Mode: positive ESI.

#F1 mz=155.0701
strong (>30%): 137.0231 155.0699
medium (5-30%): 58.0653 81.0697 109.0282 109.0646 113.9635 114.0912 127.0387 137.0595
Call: Likely formula C8H10O3 ([M+H]+, ion C8H11O3+). tR 5.2 min.

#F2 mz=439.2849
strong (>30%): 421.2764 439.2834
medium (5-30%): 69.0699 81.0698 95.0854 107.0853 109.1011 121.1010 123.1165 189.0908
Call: Composition C28H39O4+; not identified further. tR 5.2 min.
Assigned peaks: 69.0699: C5H9+ | 81.0698: C6H9+ | 95.0854: C7H11+ | 107.0853: C8H11+ | 109.1011: C8H13+ | 189.0908: C12H13O2+ | 439.2834: C28H39O4+ (precursor)

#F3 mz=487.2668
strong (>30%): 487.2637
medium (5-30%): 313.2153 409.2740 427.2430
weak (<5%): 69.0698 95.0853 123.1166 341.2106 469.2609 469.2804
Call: Ion formula probably C26H40NaO7+. This scan alone may not settle the call. tR 5.3 min.

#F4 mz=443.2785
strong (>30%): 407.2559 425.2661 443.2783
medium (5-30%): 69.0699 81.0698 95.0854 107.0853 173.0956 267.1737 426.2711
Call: Composition C27H39O5+; not identified further. tR 5.3 min.
Assigned peaks: 69.0699: C5H9+ | 81.0698: C6H9+ | 95.0854: C7H11+ | 107.0853: C8H11+ | 173.0956: C12H13O+ | 267.1737: C19H23O+ | 407.2559: C27H35O3+ | 443.2783: C27H39O5+ (precursor)

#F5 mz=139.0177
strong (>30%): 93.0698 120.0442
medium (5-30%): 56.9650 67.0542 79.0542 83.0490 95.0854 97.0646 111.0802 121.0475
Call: Probably not a sample metabolite as such: calcium adduct ion, CaC4H7N2O+. This scan alone may not settle the call. tR 5.4 min.

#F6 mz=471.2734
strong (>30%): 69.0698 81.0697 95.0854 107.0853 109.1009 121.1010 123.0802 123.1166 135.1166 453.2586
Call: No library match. No formula scored well. By mass alone: 135.1166 C10H15+, 123.0802 C8H11O+, 109.1009 C8H13+, 107.0853 C8H11+, 95.0854 C7H11+, 81.0697 C6H9+, 69.0698 C5H9+. tR 5.5 min.

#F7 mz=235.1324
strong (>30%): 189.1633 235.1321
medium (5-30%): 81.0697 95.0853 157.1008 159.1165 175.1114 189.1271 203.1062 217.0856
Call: Ion formula probably C14H19O3+. tR 5.6 min.
Assigned peaks: 81.0697: C6H9+ | 95.0853: C7H11+ | 157.1008: C12H13+ | 159.1165: C12H15+ | 175.1114: C12H15O+ | 189.1271: C13H17O+ | 203.1062: C13H15O2+ | 235.1321: C14H19O3+ (precursor)

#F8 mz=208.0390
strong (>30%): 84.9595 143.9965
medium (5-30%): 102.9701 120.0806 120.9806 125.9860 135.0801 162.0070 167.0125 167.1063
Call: Probably not a sample metabolite as such: calcium adduct ion, CaC7H10N3O2+. This scan alone may not settle the call. tR 5.7 min.

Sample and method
Organism: Alternaria
Instrument: Q Exactive
This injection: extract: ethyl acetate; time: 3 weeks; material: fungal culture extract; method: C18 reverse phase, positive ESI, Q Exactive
Title: Chemical and Genetic Fungal Diversity
Accession: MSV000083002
